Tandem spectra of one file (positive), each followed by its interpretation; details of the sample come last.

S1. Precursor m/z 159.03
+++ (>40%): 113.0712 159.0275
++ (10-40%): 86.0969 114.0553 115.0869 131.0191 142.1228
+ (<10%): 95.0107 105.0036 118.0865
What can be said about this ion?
No formula scored well. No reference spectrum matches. RT = 0.6 min

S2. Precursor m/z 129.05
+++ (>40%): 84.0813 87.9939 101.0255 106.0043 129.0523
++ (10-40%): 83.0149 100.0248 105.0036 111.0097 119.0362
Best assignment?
No formula scored well. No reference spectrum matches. RT = 0.7 min

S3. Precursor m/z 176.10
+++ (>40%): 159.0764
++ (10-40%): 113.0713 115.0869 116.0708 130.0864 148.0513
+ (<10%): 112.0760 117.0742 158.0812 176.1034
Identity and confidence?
Low-mass fragments fit 115.0869 C5H11N2O+. No formula scored well. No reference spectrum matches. RT = 0.7 min

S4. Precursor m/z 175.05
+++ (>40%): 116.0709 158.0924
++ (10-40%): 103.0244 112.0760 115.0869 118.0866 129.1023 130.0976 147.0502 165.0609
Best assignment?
Low-mass fragments fit 112.0760 C6H10NO+. No formula scored well. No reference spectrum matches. RT = 0.7 min

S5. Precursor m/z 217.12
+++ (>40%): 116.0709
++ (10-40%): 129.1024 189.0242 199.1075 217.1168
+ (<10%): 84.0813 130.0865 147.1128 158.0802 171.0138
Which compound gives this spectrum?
Low-mass fragments fit 147.1128 C6H15N2O2+, 130.0865 C6H12NO2+, 129.1024 C6H13N2O+, 116.0709 C5H10NO2+, 84.0813 C5H10N+. No formula scored well. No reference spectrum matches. RT = 0.7 min

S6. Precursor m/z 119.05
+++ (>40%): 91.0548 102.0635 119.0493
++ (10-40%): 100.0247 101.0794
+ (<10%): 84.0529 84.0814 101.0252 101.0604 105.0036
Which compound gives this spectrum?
Low-mass fragments fit 91.0548 C7H7+, 84.0814 C5H10N+. Often a marker: 91.0548 (benzyl or tropylium); isomers are possible. No formula scored well. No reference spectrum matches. RT = 0.7 min

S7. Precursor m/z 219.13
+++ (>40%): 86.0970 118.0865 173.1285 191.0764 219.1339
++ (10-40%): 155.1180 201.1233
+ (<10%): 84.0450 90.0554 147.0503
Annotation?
Low-mass fragments fit 84.0450 C4H6NO+. No formula scored well. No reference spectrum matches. RT = 0.7 min

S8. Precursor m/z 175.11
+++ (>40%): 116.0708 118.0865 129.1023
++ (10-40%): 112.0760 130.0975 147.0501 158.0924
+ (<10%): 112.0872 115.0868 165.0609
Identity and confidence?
Low-mass fragments fit 112.0760 C6H10NO+. No formula scored well. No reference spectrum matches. RT = 0.7 min

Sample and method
Species: Homo sapiens
Instrument: Q Exactive
Study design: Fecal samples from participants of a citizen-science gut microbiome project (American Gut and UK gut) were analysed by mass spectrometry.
Sample metadata: material: feces; method: Q Exactive
Title: AMG SeedGrant
